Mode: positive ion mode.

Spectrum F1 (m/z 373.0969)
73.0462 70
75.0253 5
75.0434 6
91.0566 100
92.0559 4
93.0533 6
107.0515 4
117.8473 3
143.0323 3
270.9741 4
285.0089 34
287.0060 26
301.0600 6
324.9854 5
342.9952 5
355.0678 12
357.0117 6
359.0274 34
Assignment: Reads as siloxane background ion. It comes off at 4.8 min.

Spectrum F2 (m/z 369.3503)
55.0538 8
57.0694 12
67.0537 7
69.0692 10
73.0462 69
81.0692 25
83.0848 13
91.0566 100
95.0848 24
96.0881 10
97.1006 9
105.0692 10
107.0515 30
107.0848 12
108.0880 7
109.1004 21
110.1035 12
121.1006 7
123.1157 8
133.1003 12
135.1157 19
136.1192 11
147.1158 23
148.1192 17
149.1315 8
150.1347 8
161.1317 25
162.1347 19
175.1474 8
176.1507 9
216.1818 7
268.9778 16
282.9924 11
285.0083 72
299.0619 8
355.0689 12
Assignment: Composition C27H45+; not identified further. This scan alone may not settle the call. Much of the strong signal is not assigned to this ion. It comes off at 8.6 min.

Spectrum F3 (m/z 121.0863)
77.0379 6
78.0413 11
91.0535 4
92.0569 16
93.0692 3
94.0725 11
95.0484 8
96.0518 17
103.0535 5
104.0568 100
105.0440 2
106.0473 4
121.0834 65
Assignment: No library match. No formula scored well. Small ions: 77.0379 C6H5+. It comes off at 5.0 min.

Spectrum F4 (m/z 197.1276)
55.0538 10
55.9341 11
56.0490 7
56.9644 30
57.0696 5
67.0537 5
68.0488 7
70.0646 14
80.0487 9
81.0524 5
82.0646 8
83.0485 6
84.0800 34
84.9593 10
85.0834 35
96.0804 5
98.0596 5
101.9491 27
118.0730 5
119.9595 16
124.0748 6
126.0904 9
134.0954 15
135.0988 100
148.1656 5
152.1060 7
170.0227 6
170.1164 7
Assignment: Best ion formula, uncertain: C10H17N2O2+. Much of the strong signal is not assigned to this ion. It comes off at 6.4 min.

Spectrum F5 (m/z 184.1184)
55.0174 7 C3H3O+
55.0539 7 C4H7+
56.9644 19
57.0696 6 C4H9+
58.0648 6 C3H8N+
67.0537 10
69.0331 12 C4H5O+
69.0444 6 C3H5N2+
70.0645 47 C4H8N+
71.0597 87 C3H7N2+
72.0440 7 C3H6NO+
82.0646 9 C5H8N+
86.0591 6 C4H8NO+
86.0707 13 C3H8N3+
89.0063 9
93.0562 6
98.0116 22
106.0641 8
107.0167 14
107.0720 8
110.0593 6
110.0955 9
111.0657 10 C4H7N4+
113.0812 100 C4H9N4+
114.0653 66 C4H8N3O+
121.0548 6
124.0748 6
125.0485 7
128.0699 7
138.0798 7
138.0905 16
139.0605 31 C5H7N4O+
156.0788 7
156.1009 9
166.0477 6
184.1170 67 C7H14N5O+ precursor
Assignment: Best ion formula, uncertain: C7H14N5O+. The call may need more than this one scan. It comes off at 3.0 min.

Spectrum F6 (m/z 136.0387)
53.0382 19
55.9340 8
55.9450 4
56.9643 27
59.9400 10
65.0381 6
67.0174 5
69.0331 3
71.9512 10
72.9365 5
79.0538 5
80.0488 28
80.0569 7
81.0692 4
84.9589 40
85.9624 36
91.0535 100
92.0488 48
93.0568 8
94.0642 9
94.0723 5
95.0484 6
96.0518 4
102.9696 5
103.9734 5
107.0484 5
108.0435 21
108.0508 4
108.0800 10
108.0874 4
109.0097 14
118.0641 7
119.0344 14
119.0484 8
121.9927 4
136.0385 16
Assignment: Composition C7H6NO2+; not identified further. It comes off at 4.0 min.

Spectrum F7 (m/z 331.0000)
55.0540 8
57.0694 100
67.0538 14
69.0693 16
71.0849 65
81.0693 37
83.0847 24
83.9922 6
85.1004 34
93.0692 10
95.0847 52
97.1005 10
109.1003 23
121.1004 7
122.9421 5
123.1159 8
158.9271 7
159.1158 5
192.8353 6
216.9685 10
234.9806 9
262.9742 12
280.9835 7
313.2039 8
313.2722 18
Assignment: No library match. No formula scored well. Small ions: 123.1159 C9H15+, 121.1004 C9H13+, 109.1003 C8H13+, 97.1005 C7H13+, 95.0847 C7H11+, 93.0692 C7H9+, 85.1004 C6H13+, 83.0847 C6H11+, 81.0693 C6H9+, 71.0849 C5H11+, 69.0693 C5H9+, 67.0538 C5H7+, 57.0694 C4H9+, 55.0540 C4H7+. It comes off at 3.8 min.

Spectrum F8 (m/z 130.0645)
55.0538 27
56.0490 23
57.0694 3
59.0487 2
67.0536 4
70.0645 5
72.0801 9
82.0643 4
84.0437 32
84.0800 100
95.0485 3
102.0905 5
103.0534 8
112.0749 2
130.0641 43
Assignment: Best ion formula, uncertain: C9H8N+. Much of the strong signal is not assigned to this ion. It comes off at 7.6 min.

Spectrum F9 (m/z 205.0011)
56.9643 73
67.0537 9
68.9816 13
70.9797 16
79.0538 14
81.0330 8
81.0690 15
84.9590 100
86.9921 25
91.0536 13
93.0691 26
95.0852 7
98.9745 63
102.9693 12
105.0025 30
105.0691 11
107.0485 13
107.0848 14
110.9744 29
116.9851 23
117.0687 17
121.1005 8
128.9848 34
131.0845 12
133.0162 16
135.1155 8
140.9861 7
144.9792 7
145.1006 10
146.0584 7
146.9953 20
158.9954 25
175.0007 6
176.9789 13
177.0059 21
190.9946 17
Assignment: Probably not a sample metabolite as such: calcium adduct ion, CaC5H9O6+. It comes off at 5.0 min.

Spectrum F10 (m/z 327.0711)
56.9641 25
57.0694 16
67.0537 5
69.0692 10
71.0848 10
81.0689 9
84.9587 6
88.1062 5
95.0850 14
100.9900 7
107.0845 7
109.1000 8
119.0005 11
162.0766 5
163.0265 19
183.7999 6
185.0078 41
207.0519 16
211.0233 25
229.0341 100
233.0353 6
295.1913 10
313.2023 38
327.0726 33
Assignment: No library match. No formula scored well. Small ions: 162.0766 C7H8N5+, 109.1000 C8H13+, 107.0845 C8H11+, 95.0850 C7H11+, 81.0689 C6H9+, 71.0848 C5H11+, 69.0692 C5H9+, 67.0537 C5H7+, 57.0694 C4H9+. It comes off at 4.5 min.

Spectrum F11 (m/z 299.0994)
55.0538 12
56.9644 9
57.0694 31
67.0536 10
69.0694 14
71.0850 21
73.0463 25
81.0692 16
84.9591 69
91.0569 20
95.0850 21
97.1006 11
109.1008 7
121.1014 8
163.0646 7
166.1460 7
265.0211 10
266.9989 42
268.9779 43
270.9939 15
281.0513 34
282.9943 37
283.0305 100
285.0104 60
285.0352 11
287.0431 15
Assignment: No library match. No formula scored well. Small ions: 109.1008 C8H13+, 97.1006 C7H13+, 95.0850 C7H11+, 81.0692 C6H9+, 71.0850 C5H11+, 69.0694 C5H9+, 67.0536 C5H7+, 57.0694 C4H9+, 55.0538 C4H7+. It comes off at 11.1 min.

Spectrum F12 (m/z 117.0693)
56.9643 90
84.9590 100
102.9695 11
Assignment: Best ion formula, uncertain: C9H9+. The call may need more than this one scan. Much of the strong signal is not assigned to this ion. It comes off at 9.4 min.

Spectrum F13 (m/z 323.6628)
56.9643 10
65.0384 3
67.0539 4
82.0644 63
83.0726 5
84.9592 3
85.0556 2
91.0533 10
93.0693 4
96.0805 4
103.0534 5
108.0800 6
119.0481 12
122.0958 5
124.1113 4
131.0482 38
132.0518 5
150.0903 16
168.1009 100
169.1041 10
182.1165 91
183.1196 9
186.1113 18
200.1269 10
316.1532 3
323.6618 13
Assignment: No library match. No formula scored well. Small ions: 122.0958 C8H12N+, 108.0800 C7H10N+, 103.0534 C8H7+, 91.0533 C7H7+, 82.0644 C5H8N+. It comes off at 10.7 min.

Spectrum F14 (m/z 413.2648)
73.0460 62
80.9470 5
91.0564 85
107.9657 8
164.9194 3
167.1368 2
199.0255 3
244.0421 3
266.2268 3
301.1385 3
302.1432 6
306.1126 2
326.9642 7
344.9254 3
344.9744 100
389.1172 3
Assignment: Composition C24H38NaO4+; not identified further. This scan alone may not settle the call. Much of the strong signal is not assigned to this ion. It comes off at 8.4 min.

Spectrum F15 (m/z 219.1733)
55.0537 6 C4H7+
56.9642 49
57.0694 4 C4H9+
67.0535 8 C5H7+
69.0694 7 C5H9+
79.0535 11 C6H7+
81.0691 11 C6H9+
84.9590 19
91.0533 6 C7H7+
93.0690 13 C7H9+
95.0483 14 C6H7O+
95.0846 5 C7H11+
97.9904 17
98.9744 5
105.0439 4
105.0691 5 C8H9+
107.0846 11 C8H11+
116.0007 7
117.0690 4 C9H9+
119.0848 6 C9H11+
121.1002 16 C9H13+
131.0007 4
133.1001 9 C10H13+
135.1160 9 C10H15+
149.1316 5 C11H17+
154.0276 9
158.9959 4
161.1318 5 C12H17+
172.0385 4
174.9996 6
177.0056 5
187.1107 4
194.9462 4
203.1419 46 C14H19O+
205.0115 7
219.1733 100 C15H23O+ precursor
Assignment: Composition C15H23O+; not identified further. It comes off at 7.0 min.
Possible structures for C15H24O2 [M+H-H2O]+ (probability): 3,5-Di-tert-butyl-4-hydroxybenzyl alcohol, CC(C)(C)c1cc(CO)cc(C(C)(C)C)c1O 28%; none of these 72%

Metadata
Sample origin: Homo sapiens
Acquired on: Orbitrap Fusion Lumos
Study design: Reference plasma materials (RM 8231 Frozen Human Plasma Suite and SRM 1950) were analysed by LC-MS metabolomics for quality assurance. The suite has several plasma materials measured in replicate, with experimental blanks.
Method: C18 HSS T3, positive mode
Material: plasma (NIST RM 8231 suite)
Group: suite 1 material A
Extract: cold ethanol protein precipitation
Data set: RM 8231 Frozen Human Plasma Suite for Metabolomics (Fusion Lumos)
